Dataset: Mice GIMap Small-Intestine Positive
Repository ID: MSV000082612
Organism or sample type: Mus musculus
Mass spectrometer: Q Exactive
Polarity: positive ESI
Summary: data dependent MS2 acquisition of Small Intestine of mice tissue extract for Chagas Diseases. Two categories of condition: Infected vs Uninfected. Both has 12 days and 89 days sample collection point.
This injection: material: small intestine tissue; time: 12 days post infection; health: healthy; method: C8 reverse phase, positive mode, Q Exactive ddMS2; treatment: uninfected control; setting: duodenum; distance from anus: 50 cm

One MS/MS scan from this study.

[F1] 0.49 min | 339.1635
339.1636 | 100 [C13H24N4NaO5+ precursor]; 322.1358 | 4; 294.1421 | 4 [C12H21N3NaO4+ (CH3NO lost)]; 268.1266 | 9 [C10H19N3NaO4+ (C3H5NO lost)]; 240.0951 | 12 [C8H15N3NaO4+ (C5H9NO lost)]; 226.0803 | 4 [C7H13N3NaO4+]; 222.1221 | 2 [C9H17N3NaO2+]; 211.1049 | 4 [C8H16N2NaO3+]; 203.1394 | 4 [C9H19N2O3+]; 169.0581 | 7 [C5H10N2NaO3+]; 155.0424 | 3 [C4H8N2NaO3+]; 152.0318 | 3 [C5H7NNaO3+]; 151.0477 | 4 [C5H8N2NaO2+]; 147.1127 | 3 [C6H15N2O2+]; 136.0756 | 4 [C8H10NO+]; 132.1015 | 2 [C6H14NO2+]; 130.0861 | 3 [C6H12NO2+]; 129.1022 | 11 [C6H13N2O+]; 123.0529 | 2 [C4H8N2NaO+]; 120.0807 | 4 [C8H10N+]; 116.0707 | 2 [C5H10NO2+]; 113.0541 | 5; 112.0506 | 8 [C4H6N3O+]; 110.0713 | 7 [C5H8N3+]; 102.0548 | 5 [C4H8NO2+]; 97.0284 | 10 [C5H5O2+]; 86.0964 | 29 [C5H12N+]; 84.0807 | 25 [C5H10N+]; 84.0443 | 10 [C4H6NO+]; 74.0600 | 4 [C3H8NO+]; 72.0808 | 9 [C4H10N+]; 70.0652 | 15 [C4H8N+]; 69.0699 | 2 [C5H9+]; 60.0446 | 6 [C2H6NO+]; 56.0498 | 4 [C3H6N+]; 55.0545 | 2 [C4H7+]
Annotation: Ion C13H24N4NaO5+, likely [M+Na]+ of C13H24N4O5; structure open. Another ion of the same compound would help confirm this. (p = 0.86)
